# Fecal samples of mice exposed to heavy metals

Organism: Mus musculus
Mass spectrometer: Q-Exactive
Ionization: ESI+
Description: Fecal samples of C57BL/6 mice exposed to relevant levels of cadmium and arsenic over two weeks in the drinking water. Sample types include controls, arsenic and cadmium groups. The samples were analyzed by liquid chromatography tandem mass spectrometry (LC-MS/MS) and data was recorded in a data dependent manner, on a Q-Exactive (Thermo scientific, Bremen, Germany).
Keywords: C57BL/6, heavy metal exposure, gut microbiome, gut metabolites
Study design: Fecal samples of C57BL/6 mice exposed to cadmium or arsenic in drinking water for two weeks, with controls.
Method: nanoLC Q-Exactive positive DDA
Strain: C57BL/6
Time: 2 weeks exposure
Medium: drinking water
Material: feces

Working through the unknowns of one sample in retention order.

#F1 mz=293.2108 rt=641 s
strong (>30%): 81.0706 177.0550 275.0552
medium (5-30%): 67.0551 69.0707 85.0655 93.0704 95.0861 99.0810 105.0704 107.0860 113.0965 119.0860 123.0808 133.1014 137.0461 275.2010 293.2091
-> Ion formula C18H29O3+; adduct and structure open. Estimated probability 0.99.
Peak assignments: 67.0551 C5H7+; 69.0707 C5H9+; 81.0706 C6H9+; 85.0655 C5H9O+; 93.0704 C7H9+; 95.0861 C7H11+ (C11H18O3 lost); 99.0810 C6H11O+ (C12H18O2 lost); 105.0704 C8H9+ (C10H20O3 lost); 107.0860 C8H11+ (C10H18O3 lost); 113.0965 C7H13O+ (C11H16O2 lost); 119.0860 C9H11+ (C9H18O3 lost); 123.0808 C8H11O+ (C10H18O2 lost); 133.1014 C10H13+ (C8H16O3 lost); 275.2010 C18H27O2+ (H2O lost); 293.2091 C18H29O3+ (precursor)

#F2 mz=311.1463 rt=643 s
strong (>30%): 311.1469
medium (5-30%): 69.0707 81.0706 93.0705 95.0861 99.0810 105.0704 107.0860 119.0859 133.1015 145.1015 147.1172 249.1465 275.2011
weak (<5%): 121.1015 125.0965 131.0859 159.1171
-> Best ion formula, uncertain: C14H24NaO6+. Estimated probability 0.56.
Structure candidates for C14H24O6 [M+Na]+, most likely first: 3,10-dihydroxy-4,9-dimethyldodec-6-enedioic acid, CC(CC=CCC(C)C(O)CC(=O)O)C(O)CC(=O)O 11%; not listed 89%
Peak assignments: 69.0707 C5H9+; 81.0706 C6H9+; 93.0705 C7H9+; 95.0861 C7H11+; 99.0810 C6H11O+; 105.0704 C8H9+; 107.0860 C8H11+; 119.0859 C9H11+ (C5H13NaO6 lost); 121.1015 C9H13+ (C5H11NaO6 lost); 125.0965 C8H13O+ (C6H11NaO5 lost); 131.0859 C10H11+ (C4H13NaO6 lost); 133.1015 C10H13+ (C4H11NaO6 lost); 145.1015 C11H13+ (C3H11NaO6 lost); 147.1172 C11H15+ (C3H9NaO6 lost); 159.1171 C12H15+ (C2H9NaO6 lost); 249.1465 C13H22NaO3+ (CH2O3 lost); 311.1469 C14H24NaO6+ (precursor)

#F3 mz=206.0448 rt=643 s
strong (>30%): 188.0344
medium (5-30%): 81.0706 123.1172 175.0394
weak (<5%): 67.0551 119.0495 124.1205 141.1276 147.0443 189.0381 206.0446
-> Ion C10H8NO4+, likely [M+H]+ of C10H7NO4; structure open. Estimated probability 0.73.
Peak assignments: 188.0344 C10H6NO3+ (H2O lost); 206.0446 C10H8NO4+ (precursor)

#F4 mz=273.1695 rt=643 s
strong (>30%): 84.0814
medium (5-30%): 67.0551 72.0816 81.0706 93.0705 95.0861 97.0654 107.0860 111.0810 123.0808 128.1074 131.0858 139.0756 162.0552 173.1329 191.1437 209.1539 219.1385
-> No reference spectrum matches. Formula: undetermined. Small ions: 173.1329 C13H17+, 111.0810 C7H11O+, 107.0860 C8H11+, 97.0654 C6H9O+, 95.0861 C7H11+, 93.0705 C7H9+, 84.0814 C5H10N+, 81.0706 C6H9+, 72.0816 C4H10N+, 67.0551 C5H7+. Possible markers: 84.0814 (lysine or pipecolate immonium).

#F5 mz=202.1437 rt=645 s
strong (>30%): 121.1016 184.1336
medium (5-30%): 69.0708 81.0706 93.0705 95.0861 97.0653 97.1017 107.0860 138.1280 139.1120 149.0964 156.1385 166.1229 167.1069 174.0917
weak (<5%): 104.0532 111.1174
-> [M+H]+ of C10H19NO3; best candidate, uncertain: 10-amino-10-oxodecanoic acid, NC(=O)CCCCCCCCC(=O)O. Likely class: Fatty Acyls. Estimated probability 0.61.
Structure candidates for C10H19NO3 [M+H]+, most likely first: 10-amino-10-oxodecanoic acid, NC(=O)CCCCCCCCC(=O)O 61%; 8-amino-3,6-dimethyl-8-oxooctanoic acid, CC(CCC(C)CC(=O)O)CC(N)=O 8%; not listed 31%
Peak assignments: 69.0708 C5H9+ (C5H11NO3 lost); 81.0706 C6H9+ (C4H11NO3 lost); 93.0705 C7H9+ (C3H11NO3 lost); 95.0861 C7H11+ (C3H9NO3 lost); 97.0653 C6H9O+ (C4H11NO2 lost); 97.1017 C7H13+ (C3H7NO3 lost); 107.0860 C8H11+ (C2H9NO3 lost); 111.1174 C8H15+ (C2H5NO3 lost); 121.1016 C9H13+ (CH7NO3 lost); 138.1280 C9H16N+ (CH2O2 + H2O lost); 139.1120 C9H15O+ (CH5NO2 lost); 149.0964 C10H13O+ (2 H2O + NH3 lost); 156.1385 C9H18NO+ (CH2O2 lost); 166.1229 C10H16NO+ (2 H2O lost); 167.1069 C10H15O2+ (H2O + NH3 lost); 184.1336 C10H18NO2+ (H2O lost)

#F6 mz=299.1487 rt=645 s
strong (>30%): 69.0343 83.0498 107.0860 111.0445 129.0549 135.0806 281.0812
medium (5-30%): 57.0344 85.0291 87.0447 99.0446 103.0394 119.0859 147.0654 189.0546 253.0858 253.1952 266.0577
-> Best ion formula, uncertain: C15H23O6+. This scan alone may not settle the call. Estimated probability 0.72.
Peak assignments: 57.0344 C3H5O+; 69.0343 C4H5O+; 83.0498 C5H7O+; 85.0291 C4H5O2+; 87.0447 C4H7O2+; 99.0446 C5H7O2+; 103.0394 C4H7O3+ (C11H16O3 lost); 107.0860 C8H11+ (C7H12O6 lost); 111.0445 C6H7O2+ (C9H16O4 lost); 119.0859 C9H11+ (C6H12O6 lost); 129.0549 C6H9O3+ (C9H14O3 lost); 135.0806 C9H11O+ (C6H12O5 lost); 147.0654 C6H11O4+ (C9H12O2 lost)

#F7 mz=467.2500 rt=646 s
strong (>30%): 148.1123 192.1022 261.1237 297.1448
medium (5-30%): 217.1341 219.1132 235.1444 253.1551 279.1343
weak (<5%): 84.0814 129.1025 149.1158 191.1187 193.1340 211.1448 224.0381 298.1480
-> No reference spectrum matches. Ranked ion formulas (unconfirmed): C22H35N4O7+ 0.12. Small ions: 148.1123 C10H14N+.

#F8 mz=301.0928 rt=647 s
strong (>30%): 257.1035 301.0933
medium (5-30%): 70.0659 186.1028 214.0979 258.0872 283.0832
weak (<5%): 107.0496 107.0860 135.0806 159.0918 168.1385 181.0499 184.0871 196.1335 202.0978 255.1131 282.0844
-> Tentatively 2-(7,8-dimethyl-2,4-dioxobenzo[g]pteridin-10-yl)acetic acid, Cc1cc2nc3c(=O)[nH]c(=O)nc-3n(CC(=O)O)c2cc1C or a related isomer (C14H12N4O4, [M+H]+). Estimated probability 0.50.
Structure candidates for C14H12N4O4 [M+H]+, most likely first: 2-(7,8-dimethyl-2,4-dioxobenzo[g]pteridin-10-yl)acetic acid, Cc1cc2nc3c(=O)[nH]c(=O)nc-3n(CC(=O)O)c2cc1C 33%; not listed 67%
Peak assignments: 70.0659 C4H8N+; 107.0496 C7H7O+ (C7H6N4O3 lost); 159.0918 C10H11N2+ (C4H2N2O4 lost); 181.0499 C9H9O4+ (C5H4N4 lost); 186.1028 C11H12N3+ (C3HNO4 lost); 214.0979 C12H12N3O+ (C2HNO3 lost); 257.1035 C13H13N4O2+ (CO2 lost); 258.0872 C13H12N3O3+ (HNCO lost); 283.0832 C14H11N4O3+ (H2O lost); 301.0933 C14H13N4O4+ (precursor)

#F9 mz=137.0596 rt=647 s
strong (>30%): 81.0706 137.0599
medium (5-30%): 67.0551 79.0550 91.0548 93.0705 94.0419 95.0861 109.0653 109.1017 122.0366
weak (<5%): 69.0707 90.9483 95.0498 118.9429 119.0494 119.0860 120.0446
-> Ion C8H9O2+, likely [M+H]+ of C8H8O2; structure open. Estimated probability 0.81.
Peak assignments: 67.0551 C5H7+ (C3H2O2 lost); 79.0550 C6H7+ (C2H2O2 lost); 81.0706 C6H9+ (C2O2 lost); 91.0548 C7H7+ (CH2O2 lost); 93.0705 C7H9+ (CO2 lost); 94.0419 C6H6O+•; 95.0498 C6H7O+ (C2H2O lost); 109.0653 C7H9O+ (CO lost); 119.0494 C8H7O+ (H2O lost); 122.0366 C7H6O2+•; 137.0599 C8H9O2+ (precursor)

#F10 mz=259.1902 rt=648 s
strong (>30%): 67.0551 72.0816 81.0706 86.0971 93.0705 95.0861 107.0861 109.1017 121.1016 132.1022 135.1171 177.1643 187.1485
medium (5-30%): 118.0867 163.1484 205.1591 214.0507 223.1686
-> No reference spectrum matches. Formula: undetermined. Neutral losses: 2 H2O to 223.1686, 3 H2O to 205.1591. Small ions: 109.1017 C8H13+, 95.0861 C7H11+, 86.0971 C5H12N+, 81.0706 C6H9+, 72.0816 C4H10N+, 67.0551 C5H7+. Possible markers: 86.0971 (leucine or isoleucine immonium).

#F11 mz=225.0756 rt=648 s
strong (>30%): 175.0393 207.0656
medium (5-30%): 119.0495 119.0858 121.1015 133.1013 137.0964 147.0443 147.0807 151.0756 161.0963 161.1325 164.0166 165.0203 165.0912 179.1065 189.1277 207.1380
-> Likely Sinapic acid, COc1cc(C=CC(=O)O)cc(OC)c1O (C11H12O5, [M+H]+). Estimated probability 0.78.
Structure candidates for C11H12O5 [M+H]+, most likely first: Sinapic acid, COc1cc(C=CC(=O)O)cc(OC)c1O 78%; 3-(3,5-dimethoxyphenyl)-2-hydroxyprop-2-enoic acid, COc1cc(C=C(O)C(=O)O)cc(OC)c1 5%; not listed 17%
Peak assignments: 119.0495 C8H7O+ (C3H6O4 lost); 119.0858 C9H11+ (C2H2O5 lost); 137.0964 C9H13O+ (C2O4 lost); 147.0443 C9H7O2+ coumaroyl acylium; 147.0807 C10H11O+ (CH2O4 lost); 151.0756 C9H11O2+ (C2H2O3 lost); 175.0393 C10H7O3+ (CH6O2 lost); 207.0656 C11H11O4+ (H2O lost)

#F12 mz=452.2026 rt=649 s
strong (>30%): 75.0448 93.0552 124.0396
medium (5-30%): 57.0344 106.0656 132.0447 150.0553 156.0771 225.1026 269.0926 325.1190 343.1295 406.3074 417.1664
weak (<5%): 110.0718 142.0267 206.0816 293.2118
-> Ion C21H30N3O8+, likely [M+NH4]+ of C21H26N2O8; structure open. Likely class: Benzene and substituted derivatives. This scan alone may not settle the call. Estimated probability 0.85.
Structure candidates for C21H26N2O8 [M+NH4]+, most likely first: O=C(Nc1ccc(Cc2ccc(NC(=O)OCC(O)CO)cc2)cc1)OCC(O)CO (in silico) 17%; O=C(Nc1ccc(Cc2ccc(NC(=O)OC(CO)CO)cc2)cc1)OC(CO)CO 5%; not listed 78%
Peak assignments: 57.0344 C3H5O+; 75.0448 C3H7O2+; 93.0552 C3H9O3+; 106.0656 C7H8N+; 110.0718 C5H8N3+; 124.0396 C6H6NO2+; 132.0447 C8H6NO+; 150.0553 C8H8NO2+; 156.0771 C6H10N3O2+; 225.1026 C14H13N2O+; 325.1190 C18H17N2O4+ (C3H13NO4 lost); 343.1295 C18H19N2O5+ (C3H11NO3 lost); 417.1664 C21H25N2O7+ (H2O + NH3 lost)

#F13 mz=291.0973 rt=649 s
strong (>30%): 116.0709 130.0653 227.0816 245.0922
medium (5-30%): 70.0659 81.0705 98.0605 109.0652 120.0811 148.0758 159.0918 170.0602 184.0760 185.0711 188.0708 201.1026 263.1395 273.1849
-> [M+H]+ of C14H14N2O5; probably Malonyltryptophan, O=C(O)CC(=O)NC(Cc1c[nH]c2ccccc12)C(=O)O or a near isomer. Estimated probability 0.75.
Structure candidates for C14H14N2O5 [M+H]+, most likely first: Malonyltryptophan, O=C(O)CC(=O)NC(Cc1c[nH]c2ccccc12)C(=O)O 21%; not listed 79%
Peak assignments: 70.0659 C4H8N+; 81.0705 C6H9+; 98.0605 C5H8NO+ (C9H7NO4 lost); 109.0652 C7H9O+ (C7H6N2O4 lost); 116.0709 C5H10NO2+ (C9H5NO3 lost); 120.0811 C8H10N+ (C6H5NO5 lost); 130.0653 C9H8N+ (C5H7NO5 lost); 148.0758 C9H10NO+ (C5H5NO4 lost); 159.0918 C10H11N2+ (C4H4O5 lost); 170.0602 C11H8NO+ (C3H7NO4 lost); 184.0760 C12H10NO+ (C2H5NO4 lost); 185.0711 C11H9N2O+ (C3H6O4 lost); 188.0708 C11H10NO2+ (C3H5NO3 lost); 201.1026 C12H13N2O+ (C2H2O4 lost); 227.0816 C13H11N2O2+ (CH2O2 + H2O lost); 245.0922 C13H13N2O3+ (CH2O2 lost)

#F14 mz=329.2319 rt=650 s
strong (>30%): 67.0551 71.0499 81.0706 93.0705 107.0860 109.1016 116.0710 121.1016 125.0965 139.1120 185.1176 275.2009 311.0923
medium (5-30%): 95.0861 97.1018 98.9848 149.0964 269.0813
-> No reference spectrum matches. Formula: undetermined. Neutral losses: 3 H2O to 275.2009. Small ions: 121.1016 C9H13+, 116.0710 C5H10NO2+, 109.1016 C8H13+, 107.0860 C8H11+, 97.1018 C7H13+, 95.0861 C7H11+, 93.0705 C7H9+, 81.0706 C6H9+, 71.0499 C4H7O+, 67.0551 C5H7+.

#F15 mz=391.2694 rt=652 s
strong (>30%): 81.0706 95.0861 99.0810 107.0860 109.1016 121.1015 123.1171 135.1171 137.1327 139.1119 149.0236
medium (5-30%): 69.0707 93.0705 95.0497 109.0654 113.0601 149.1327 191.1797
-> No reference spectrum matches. Formula: undetermined. Small ions: 149.1327 C11H17+, 137.1327 C10H17+, 135.1171 C10H15+, 123.1171 C9H15+, 121.1015 C9H13+, 109.1016 C8H13+, 109.0654 C7H9O+, 107.0860 C8H11+, 99.0810 C6H11O+, 95.0861 C7H11+, 95.0497 C6H7O+, 93.0705 C7H9+, 81.0706 C6H9+, 69.0707 C5H9+.

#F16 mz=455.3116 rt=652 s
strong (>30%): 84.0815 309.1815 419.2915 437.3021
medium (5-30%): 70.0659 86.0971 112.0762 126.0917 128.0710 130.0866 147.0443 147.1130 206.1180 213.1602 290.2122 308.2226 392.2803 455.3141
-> Ion C24H43N2O6+, likely [M+H]+ of C24H42N2O6; structure open. Estimated probability 0.71.
Peak assignments: 70.0659 C4H8N+; 84.0815 C5H10N+; 86.0971 C5H12N+; 112.0762 C6H10NO+; 126.0917 C7H12NO+; 128.0710 C6H10NO2+; 130.0866 C6H12NO2+; 147.0443 C9H7O2+; 147.1130 C6H15N2O2+; 206.1180 C12H16NO2+; 213.1602 C11H21N2O2+; 290.2122 C18H28NO2+ (C6H15NO4 lost); 308.2226 C18H30NO3+ (C6H13NO3 lost); 309.1815 C16H25N2O4+ (C8H18O2 lost); 392.2803 C23H38NO4+ (CH5NO2 lost); 419.2915 C24H39N2O4+ (2 H2O lost); 437.3021 C24H41N2O5+ (H2O lost); 455.3141 C24H43N2O6+ (precursor)

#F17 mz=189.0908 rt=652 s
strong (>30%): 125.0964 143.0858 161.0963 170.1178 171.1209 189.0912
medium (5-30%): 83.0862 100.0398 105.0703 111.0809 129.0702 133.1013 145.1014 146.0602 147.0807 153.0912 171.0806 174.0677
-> Ion formula C12H13O2+; adduct and structure open. This scan alone may not settle the call. Estimated probability 0.98.
Structure candidates for C12H14O3 [M+H-H2O]+, most likely first: 7-(5-oxocyclopenten-1-yl)hept-5-ynoic acid, O=C(O)CCCC#CCC1=CCCC1=O 6%; 9-butylidene-8,10-dioxatricyclo[4.3.1.01,6]dec-4-en-7-one, CCCC=C1OC(=O)C23C=CCCC12O3 3%; not listed 91%
Peak assignments: 105.0703 C8H9+ (C4H4O2 lost); 129.0702 C10H9+ (C2H4O2 lost); 133.1013 C10H13+ (C2O2 lost); 143.0858 C11H11+ (CH2O2 lost); 145.1014 C11H13+ (CO2 lost); 147.0807 C10H11O+ (C2H2O lost); 161.0963 C11H13O+ (CO lost); 171.0806 C12H11O+ (H2O lost); 174.0677 C11H10O2+•; 189.0912 C12H13O2+ (precursor)

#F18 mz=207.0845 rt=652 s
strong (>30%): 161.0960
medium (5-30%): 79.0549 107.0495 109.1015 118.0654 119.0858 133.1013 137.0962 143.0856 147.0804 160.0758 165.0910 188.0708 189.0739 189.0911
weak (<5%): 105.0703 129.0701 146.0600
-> Ion formula C11H12NO3+; adduct and structure open. What was isolated is the M+1 isotope of that ion.

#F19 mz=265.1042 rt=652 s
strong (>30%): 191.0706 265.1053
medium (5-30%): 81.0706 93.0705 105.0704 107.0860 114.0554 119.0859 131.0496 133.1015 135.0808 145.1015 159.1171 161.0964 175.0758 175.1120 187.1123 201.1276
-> Best ion formula, uncertain: C12H18NaO5+. This scan alone may not settle the call. Estimated probability 0.77.
Peak assignments: 81.0706 C6H9+ (C6H9NaO5 lost); 93.0705 C7H9+ (C5H9NaO5 lost); 105.0704 C8H9+ (C4H9NaO5 lost); 107.0860 C8H11+ (C4H7NaO5 lost); 119.0859 C9H11+ (C3H7NaO5 lost); 131.0496 C9H7O+ (C3H11NaO4 lost); 133.1015 C10H13+ (C2H5NaO5 lost); 135.0808 C9H11O+ (C3H7NaO4 lost); 145.1015 C11H13+ (CH5NaO5 lost); 161.0964 C11H13O+ (CH5NaO4 lost); 175.0758 C11H11O2+ (CH7NaO3 lost); 191.0706 C11H11O3+ (CH7NaO2 lost); 265.1053 C12H18NaO5+ (precursor)

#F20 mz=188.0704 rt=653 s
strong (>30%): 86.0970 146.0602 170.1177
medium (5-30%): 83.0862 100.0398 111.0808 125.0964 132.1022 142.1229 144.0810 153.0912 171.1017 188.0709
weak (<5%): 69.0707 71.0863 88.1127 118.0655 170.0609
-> Best ion formula, uncertain: C11H10NO2+. This scan alone may not settle the call. Much of the strong signal is not assigned to this ion.

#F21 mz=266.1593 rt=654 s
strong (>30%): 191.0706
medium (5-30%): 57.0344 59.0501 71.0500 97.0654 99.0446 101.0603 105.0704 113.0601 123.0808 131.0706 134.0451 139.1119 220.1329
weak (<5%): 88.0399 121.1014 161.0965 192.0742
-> Best ion formula, uncertain: C11H24NO6+. This scan alone may not settle the call. Much of the strong signal is not assigned to this ion.

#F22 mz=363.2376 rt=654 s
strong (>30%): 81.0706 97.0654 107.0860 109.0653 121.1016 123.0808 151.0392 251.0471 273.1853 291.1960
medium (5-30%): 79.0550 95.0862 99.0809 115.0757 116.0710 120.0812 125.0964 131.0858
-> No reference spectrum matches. Formula: undetermined. Small ions: 131.0858 C10H11+, 121.1016 C9H13+, 120.0812 C8H10N+, 116.0710 C5H10NO2+, 107.0860 C8H11+, 99.0809 C6H11O+, 97.0654 C6H9O+, 95.0862 C7H11+, 81.0706 C6H9+, 79.0550 C6H7+. Possible markers: 120.0812 (phenylalanine immonium).

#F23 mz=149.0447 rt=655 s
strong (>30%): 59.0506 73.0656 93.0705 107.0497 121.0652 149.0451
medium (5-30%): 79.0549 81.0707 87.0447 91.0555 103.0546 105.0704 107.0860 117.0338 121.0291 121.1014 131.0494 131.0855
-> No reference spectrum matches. Formula: undetermined. Small ions: 91.0555 C7H7+, 87.0447 C4H7O2+, 79.0549 C6H7+, 73.0656 C4H9O+. Possible markers: 91.0555 (benzyl or tropylium).

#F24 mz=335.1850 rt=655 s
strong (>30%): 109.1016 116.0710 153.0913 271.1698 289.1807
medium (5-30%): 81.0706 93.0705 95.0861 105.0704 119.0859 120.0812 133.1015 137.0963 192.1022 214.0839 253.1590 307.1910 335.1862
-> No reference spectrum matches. Formula: undetermined. Neutral losses: CO to 307.1910, CH2O2 to 289.1807, CH2O2 + H2O to 271.1698. Small ions: 133.1015 C10H13+, 120.0812 C8H10N+, 119.0859 C9H11+, 116.0710 C5H10NO2+, 109.1016 C8H13+, 105.0704 C8H9+, 95.0861 C7H11+, 93.0705 C7H9+, 81.0706 C6H9+.

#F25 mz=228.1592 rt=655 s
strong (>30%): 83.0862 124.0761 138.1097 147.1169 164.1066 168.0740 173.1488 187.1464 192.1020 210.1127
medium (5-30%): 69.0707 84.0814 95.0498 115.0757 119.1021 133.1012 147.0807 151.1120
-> Best ion formula, uncertain: C12H22NO3+. This scan alone may not settle the call. Estimated probability 0.76.
Peak assignments: 69.0707 C5H9+ (C7H13NO3 lost); 83.0862 C6H11+ (C6H11NO3 lost); 95.0498 C6H7O+ (C6H15NO2 lost); 115.0757 C6H11O2+ (C6H11NO lost); 133.1012 C10H13+ (C2H9NO3 lost); 147.0807 C10H11O+ (C2H11NO2 lost); 147.1169 C11H15+ (CH7NO3 lost); 151.1120 C10H15O+ (C2H7NO2 lost)
